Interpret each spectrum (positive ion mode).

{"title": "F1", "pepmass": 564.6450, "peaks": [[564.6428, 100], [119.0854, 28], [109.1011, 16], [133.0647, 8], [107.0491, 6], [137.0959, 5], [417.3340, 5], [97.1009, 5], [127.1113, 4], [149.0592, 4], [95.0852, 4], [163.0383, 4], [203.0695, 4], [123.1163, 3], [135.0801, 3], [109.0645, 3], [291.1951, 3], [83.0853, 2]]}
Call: Tentative composition C39H82N+. Retention time: 0.5 min.

{"title": "F2", "pepmass": 366.3744, "z": "1+", "peaks": [[366.3722, 100, "C24H48NO+ (precursor)"], [284.2941, 85, "C18H38NO+"], [88.0757, 9, "C4H10NO+"], [102.0913, 8, "C5H12NO+"], [110.0600, 7], [83.0856, 5, "C6H11+"], [348.3252, 4], [349.2730, 4], [81.0699, 3], [95.0856, 3], [350.2099, 3], [331.2624, 3], [116.1071, 2], [123.1166, 2], [97.1012, 2], [100.0758, 1], [109.1014, 1], [69.0699, 1]]}
Call: Likely N-cyclohexyloctadecanamide, CCCCCCCCCCCCCCCCCC(=O)NC1CCCCC1 or a close isomer (C24H47NO, [M+H]+). Retention time: 0.5 min.
Ranked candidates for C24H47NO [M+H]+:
N-cyclohexyloctadecanamide, CCCCCCCCCCCCCCCCCC(=O)NC1CCCCC1 0.75
something else 0.25

{"title": "F3", "pepmass": 449.3433, "z": "1+", "peaks": [[449.3411, 100, "C31H45O2+ (precursor)"], [187.0750, 96, "C12H11O2+"], [225.0905, 66, "C15H13O2+"], [253.1219, 29, "C17H17O2+"], [83.0856, 27, "C6H11+"], [95.0855, 23, "C7H11+"], [81.0699, 22, "C6H9+"], [97.1012, 22, "C7H13+"], [119.0854, 21, "C9H11+"], [171.0802, 20, "C12H11O+"], [221.0958, 17, "C16H13O+"], [109.1012, 17, "C8H13+"], [211.1113, 16, "C15H15O+"], [123.1167, 16, "C9H15+"], [197.0958, 15, "C14H13O+"], [235.1112, 14, "C17H15O+"], [211.0750, 14, "C14H11O2+"], [213.0906, 14, "C14H13O2+"]]}
Call: Tentative composition C31H45O2+. Likely class: Prenol lipids. Retention time: 0.5 min.
Ranked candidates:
CC(=CCC1=C(C)C(=O)c2ccccc2C1=O)CCC=C(C)CCCC(C)CCCC(C)C as [M+H]+ 0.30
CC1=C(C=CC(C)(O)CCCC(C)CCCC(C)CCCC(C)C)C(=O)c2ccccc2C1=O as [M+H-H2O]+ 0.04
something else 0.66

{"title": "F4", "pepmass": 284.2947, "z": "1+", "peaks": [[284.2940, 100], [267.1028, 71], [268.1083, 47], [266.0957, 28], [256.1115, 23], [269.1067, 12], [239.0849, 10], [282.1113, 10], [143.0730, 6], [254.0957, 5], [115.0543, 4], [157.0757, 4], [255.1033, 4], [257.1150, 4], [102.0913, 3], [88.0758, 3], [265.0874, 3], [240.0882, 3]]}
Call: Tentative composition C18H38NO+. May be an in-source fragment. Retention time: 0.6 min.

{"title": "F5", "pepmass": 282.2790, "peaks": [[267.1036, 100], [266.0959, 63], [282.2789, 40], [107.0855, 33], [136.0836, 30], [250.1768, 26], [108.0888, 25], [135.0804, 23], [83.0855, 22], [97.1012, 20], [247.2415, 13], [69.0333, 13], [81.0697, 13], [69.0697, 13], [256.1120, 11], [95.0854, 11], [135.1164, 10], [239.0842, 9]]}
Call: Tentative composition C18H36NO+. May be an in-source fragment. Retention time: 0.6 min.

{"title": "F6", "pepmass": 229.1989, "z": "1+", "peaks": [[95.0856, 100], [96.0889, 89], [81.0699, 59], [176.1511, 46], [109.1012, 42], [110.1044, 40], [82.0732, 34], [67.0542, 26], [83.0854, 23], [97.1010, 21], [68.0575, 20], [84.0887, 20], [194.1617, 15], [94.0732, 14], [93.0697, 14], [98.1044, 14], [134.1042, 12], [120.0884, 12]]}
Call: Composition C13H26NO2+; not identified further. The selected precursor is its M+1 isotope peak. Retention time: 0.6 min.

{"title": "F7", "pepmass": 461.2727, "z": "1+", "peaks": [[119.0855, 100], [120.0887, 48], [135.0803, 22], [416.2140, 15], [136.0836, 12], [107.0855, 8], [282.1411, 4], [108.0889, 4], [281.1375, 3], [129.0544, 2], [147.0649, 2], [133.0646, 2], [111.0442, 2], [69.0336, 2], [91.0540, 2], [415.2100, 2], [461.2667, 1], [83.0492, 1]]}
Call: Tentative composition C26H38NO6+. The selected precursor is its M+1 isotope peak. Retention time: 0.7 min.

{"title": "F8", "pepmass": 284.1067, "peaks": [[284.1066, 100, "C20H14NO+ (precursor)"], [267.1031, 96, "C20H13N+•"], [268.1078, 40], [266.0957, 35, "C20H12N+"], [269.1065, 18], [256.1115, 15, "C19H14N+"], [282.1121, 14], [239.0849, 10, "C19H11+"], [254.0957, 6, "C19H12N+"], [157.0758, 6], [240.0887, 4], [103.0751, 4], [257.1154, 4], [255.1028, 4], [115.0540, 3], [168.0758, 3], [143.0725, 3], [265.0882, 3]]}
Call: Tentative composition C20H14NO+. Retention time: 0.7 min.

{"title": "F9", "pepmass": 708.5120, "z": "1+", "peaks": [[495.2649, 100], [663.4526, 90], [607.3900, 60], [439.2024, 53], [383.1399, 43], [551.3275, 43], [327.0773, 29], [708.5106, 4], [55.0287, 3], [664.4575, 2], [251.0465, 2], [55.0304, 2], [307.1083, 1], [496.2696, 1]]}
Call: Precursor loses C2H7N to 663.4526. Ranked ion formulas (unconfirmed): C44H71NO4P+, score 0.21. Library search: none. Retention time: 0.7 min.

{"title": "F10", "pepmass": 156.1385, "peaks": [[156.1380, 100, "C9H18NO+ (precursor)"], [83.0492, 65, "C5H7O+"], [113.1074, 9]]}
Call: Composition C9H18NO+; not identified further. A better scan would help confirm this. Retention time: 0.8 min.

{"title": "F11", "pepmass": 467.3488, "z": "1+", "peaks": [[467.3475, 100, "C26H47N2O5+ (precursor)"], [89.0595, 63], [95.0854, 59, "C7H11+"], [102.0912, 55, "C5H12NO+"], [81.0699, 51, "C6H9+"], [123.1165, 49, "C9H15+"], [183.1739, 46, "C12H23O+"], [51.9441, 38], [353.3963, 38], [133.0855, 36], [84.0805, 36, "C5H10N+"], [268.2712, 35], [51.9480, 34], [140.1431, 32, "C9H18N+"], [152.9936, 32], [78.0418, 28], [85.1009, 28, "C6H13+"], [310.3123, 28]]}
Call: Tentative composition C26H47N2O5+. Another ion of the same compound would help confirm this. Retention time: 0.8 min.

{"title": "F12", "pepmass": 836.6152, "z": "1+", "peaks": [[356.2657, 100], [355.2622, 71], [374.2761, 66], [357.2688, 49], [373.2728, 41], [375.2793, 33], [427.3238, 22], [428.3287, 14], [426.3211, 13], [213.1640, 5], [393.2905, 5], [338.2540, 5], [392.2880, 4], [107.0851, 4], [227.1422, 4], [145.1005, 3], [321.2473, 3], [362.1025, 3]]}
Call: Tentative composition C48H84NO10+. The selected precursor is its M+2 isotope peak. Retention time: 0.9 min.

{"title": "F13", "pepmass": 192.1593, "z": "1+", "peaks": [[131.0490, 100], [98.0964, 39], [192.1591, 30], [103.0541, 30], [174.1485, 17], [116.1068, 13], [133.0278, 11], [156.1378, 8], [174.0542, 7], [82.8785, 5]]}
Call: Tentative composition C9H22NO3+. Retention time: 0.9 min.

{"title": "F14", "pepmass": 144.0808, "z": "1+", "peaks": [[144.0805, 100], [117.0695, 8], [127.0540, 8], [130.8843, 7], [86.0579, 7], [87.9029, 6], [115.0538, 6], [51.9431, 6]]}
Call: Composition C10H10N+; not identified further. Retention time: 1.6 min.

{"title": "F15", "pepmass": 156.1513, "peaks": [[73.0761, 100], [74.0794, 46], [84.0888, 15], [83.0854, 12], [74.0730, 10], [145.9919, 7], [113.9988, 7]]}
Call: Fragments with one fitting formula: 83.0854 C6H11+, 73.0761 C3H9N2+. Formula: undetermined. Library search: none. Retention time: 1.7 min.

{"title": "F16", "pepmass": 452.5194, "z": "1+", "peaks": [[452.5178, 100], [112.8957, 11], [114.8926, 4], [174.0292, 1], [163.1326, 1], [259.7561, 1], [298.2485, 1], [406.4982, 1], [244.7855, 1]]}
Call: Reads as inorganic or metal-containing ion. Retention time: 1.8 min.

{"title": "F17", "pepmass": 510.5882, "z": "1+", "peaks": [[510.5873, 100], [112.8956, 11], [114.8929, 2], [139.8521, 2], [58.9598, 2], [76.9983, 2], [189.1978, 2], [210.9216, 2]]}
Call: Reads as inorganic or metal-containing ion. Retention time: 2.8 min.

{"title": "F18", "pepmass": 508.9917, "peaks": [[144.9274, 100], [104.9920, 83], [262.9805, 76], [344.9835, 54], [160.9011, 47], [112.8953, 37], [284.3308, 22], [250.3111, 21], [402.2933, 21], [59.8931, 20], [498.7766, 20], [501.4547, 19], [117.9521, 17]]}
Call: Reads as inorganic or metal-containing ion. Retention time: 5.9 min.

{"title": "F19", "pepmass": 114.0915, "z": "1+", "peaks": [[114.0913, 100, "C6H12NO+ (precursor)"], [79.0543, 13, "C6H7+"], [96.0808, 10, "C6H10N+"], [69.0697, 6, "C5H9+"], [97.0648, 3, "C6H9O+"], [72.0805, 2, "C4H10N+"], [67.0542, 2, "C5H7+"], [68.0493, 2, "C4H6N+"], [85.0155, 1], [59.9983, 1], [70.0650, 1, "C4H8N+"], [106.1339, 1], [69.9804, 1]]}
Call: [M+H]+ of C6H11NO; best candidate, uncertain: Caprolactam, OC1=NCCCCC1. Retention time: 14.5 min.
Ranked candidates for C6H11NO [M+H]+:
Caprolactam, OC1=NCCCCC1 0.70
something else 0.30

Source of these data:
MS platform: Thermo Fusion
Method: positive ion mode
Run type: standard
Material: metabolite standards
Dataset: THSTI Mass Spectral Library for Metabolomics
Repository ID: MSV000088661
